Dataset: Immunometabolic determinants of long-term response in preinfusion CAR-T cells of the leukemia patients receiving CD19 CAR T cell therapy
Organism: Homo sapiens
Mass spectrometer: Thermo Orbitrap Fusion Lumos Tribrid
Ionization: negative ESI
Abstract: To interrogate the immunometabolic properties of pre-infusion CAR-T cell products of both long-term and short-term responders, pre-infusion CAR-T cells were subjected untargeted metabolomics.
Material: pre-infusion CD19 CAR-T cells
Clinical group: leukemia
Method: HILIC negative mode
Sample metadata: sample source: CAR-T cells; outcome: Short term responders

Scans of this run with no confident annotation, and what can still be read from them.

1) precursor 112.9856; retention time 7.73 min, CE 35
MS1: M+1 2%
Vs >50%: [68.9954 [CF3- loss of CO2]]
W <5%: [112.9852 [C2F3O2- precursor]]
Which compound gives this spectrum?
[M-H]- of C2HF3O2, probably Trifluoroacetic acid, O=C(O)C(F)(F)F. Likely class: Carboxylic acids and derivatives. This scan alone may not settle the call. (p = 0.77).
Possible structures for C2HF3O2 [M-H]- (probability): Trifluoroacetic acid, O=C(O)C(F)(F)F 77%; none of these 23%

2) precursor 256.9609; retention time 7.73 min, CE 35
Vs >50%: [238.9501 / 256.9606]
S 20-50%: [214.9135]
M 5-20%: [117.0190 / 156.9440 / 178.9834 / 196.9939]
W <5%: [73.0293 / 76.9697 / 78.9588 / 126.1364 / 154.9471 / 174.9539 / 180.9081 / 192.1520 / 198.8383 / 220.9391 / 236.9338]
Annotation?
Reads as inorganic or metal-containing ion. (p = 0.80)

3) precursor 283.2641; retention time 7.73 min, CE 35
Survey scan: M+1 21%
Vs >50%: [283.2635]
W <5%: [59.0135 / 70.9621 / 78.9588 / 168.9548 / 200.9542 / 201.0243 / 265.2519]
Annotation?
Ion C18H35O2-, likely [M-H]- of C18H36O2; structure open.

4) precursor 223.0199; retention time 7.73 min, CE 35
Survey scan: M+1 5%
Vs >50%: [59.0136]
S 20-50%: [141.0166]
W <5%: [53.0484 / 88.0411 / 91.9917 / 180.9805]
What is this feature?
Probably not a sample metabolite as such: salt cluster ion, C6H9O6Na2-. (p = 0.97)

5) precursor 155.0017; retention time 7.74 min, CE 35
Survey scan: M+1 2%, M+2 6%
Vs >50%: [59.0136 [C2H3O2- loss of CH4O3S]]
W <5%: [76.9698 / 94.9803]
Which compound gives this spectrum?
Best ion formula, uncertain: C3H7O5S-. The call may need more than this one scan. (p = 0.84).
Possible structures for C3H8O5S [M-H]- (probability): LLQ, O=S(=O)(O)CC(O)CO 45%; 2,2-dihydroxypropane-1-sulfonic acid, CC(O)(O)CS(=O)(=O)O 3%; none of these 52%

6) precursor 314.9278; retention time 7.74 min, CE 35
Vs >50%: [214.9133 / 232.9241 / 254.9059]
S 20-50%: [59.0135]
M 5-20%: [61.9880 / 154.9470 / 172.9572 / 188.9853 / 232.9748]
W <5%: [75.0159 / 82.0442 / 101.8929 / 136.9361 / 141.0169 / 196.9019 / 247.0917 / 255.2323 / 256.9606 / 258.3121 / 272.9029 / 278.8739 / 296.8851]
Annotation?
Reads as inorganic or metal-containing ion. (p = 0.80)

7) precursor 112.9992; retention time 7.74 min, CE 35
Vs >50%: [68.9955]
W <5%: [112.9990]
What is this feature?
Best ion formula, uncertain: C3HN2O3-. This scan alone may not settle the call. Much of the strong signal is not assigned to this ion. The spectrum may be mixed.

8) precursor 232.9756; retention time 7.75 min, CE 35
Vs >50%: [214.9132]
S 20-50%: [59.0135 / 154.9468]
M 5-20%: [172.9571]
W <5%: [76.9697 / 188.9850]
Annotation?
Reads as inorganic or metal-containing ion. This scan alone may not settle the call. (p = 0.78) The spectrum may be mixed.
